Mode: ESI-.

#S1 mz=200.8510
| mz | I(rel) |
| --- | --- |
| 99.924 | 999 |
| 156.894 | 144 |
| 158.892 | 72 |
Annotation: Reads as inorganic or metal-containing ion. This scan alone may not settle the call. (p = 0.78) The spectrum may be mixed. Retention time: 351 s. Collision energy 21.5.

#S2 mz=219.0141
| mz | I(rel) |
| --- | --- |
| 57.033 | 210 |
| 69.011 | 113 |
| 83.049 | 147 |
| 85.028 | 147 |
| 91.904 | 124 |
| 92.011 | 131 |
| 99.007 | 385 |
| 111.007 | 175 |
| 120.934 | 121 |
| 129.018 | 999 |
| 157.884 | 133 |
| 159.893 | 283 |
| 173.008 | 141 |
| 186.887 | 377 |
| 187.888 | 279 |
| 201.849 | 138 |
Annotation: Tentative composition C7H7O8-. May be an in-source fragment. The spectrum may be mixed. Retention time: 351 s. Collision energy 21.5.

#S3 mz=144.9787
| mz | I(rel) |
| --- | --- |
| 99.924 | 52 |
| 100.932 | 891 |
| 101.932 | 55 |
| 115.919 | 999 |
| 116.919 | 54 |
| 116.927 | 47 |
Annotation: Reads as inorganic or metal-containing ion. (p = 0.80) The spectrum may be mixed. Retention time: 351 s. Collision energy 21.5.

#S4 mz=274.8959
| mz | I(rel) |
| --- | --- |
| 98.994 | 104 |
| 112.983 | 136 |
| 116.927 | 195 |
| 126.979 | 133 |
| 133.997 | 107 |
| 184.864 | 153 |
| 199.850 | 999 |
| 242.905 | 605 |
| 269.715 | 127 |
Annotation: Reads as inorganic or metal-containing ion. (p = 0.80). Retention time: 352 s. Collision energy 21.5.

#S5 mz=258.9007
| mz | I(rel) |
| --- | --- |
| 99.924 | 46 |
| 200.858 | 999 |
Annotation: Reads as inorganic or metal-containing ion. This scan alone may not settle the call. (p = 0.78). Retention time: 352 s. Collision energy 21.5.

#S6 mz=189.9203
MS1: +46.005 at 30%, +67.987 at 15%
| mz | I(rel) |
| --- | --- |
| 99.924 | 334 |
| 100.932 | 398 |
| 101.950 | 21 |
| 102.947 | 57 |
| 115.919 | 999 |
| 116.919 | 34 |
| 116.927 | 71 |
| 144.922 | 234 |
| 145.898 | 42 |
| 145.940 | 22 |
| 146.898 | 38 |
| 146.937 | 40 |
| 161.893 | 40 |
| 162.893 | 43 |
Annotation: Reads as inorganic or metal-containing ion. (p = 0.80). Retention time: 352 s. Collision energy 21.5.

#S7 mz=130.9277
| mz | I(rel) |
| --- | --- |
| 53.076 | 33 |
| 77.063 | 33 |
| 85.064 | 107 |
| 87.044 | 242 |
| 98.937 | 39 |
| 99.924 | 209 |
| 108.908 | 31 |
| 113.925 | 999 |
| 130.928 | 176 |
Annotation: Reads as inorganic or metal-containing ion. (p = 0.80). Retention time: 352 s. Collision energy 21.5.

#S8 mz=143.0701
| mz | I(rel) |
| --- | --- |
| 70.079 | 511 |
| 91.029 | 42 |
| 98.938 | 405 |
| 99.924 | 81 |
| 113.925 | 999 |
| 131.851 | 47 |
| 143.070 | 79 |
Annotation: Reads as inorganic or metal-containing ion. This scan alone may not settle the call. (p = 0.78) The spectrum may be mixed. Retention time: 353 s. Collision energy 21.5.

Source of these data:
Source: Solanum lycopersicum
Acquired on: Thermo Q Exactive Plus Orbitrap
Study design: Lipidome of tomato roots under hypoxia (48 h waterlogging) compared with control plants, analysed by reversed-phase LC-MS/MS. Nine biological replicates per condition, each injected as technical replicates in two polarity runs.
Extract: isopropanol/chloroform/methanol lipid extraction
Treatment: hypoxia (48 h waterlogging)
Material: roots
Strain: Moneymaker
Method: C30 reversed phase, negative mode
Dataset: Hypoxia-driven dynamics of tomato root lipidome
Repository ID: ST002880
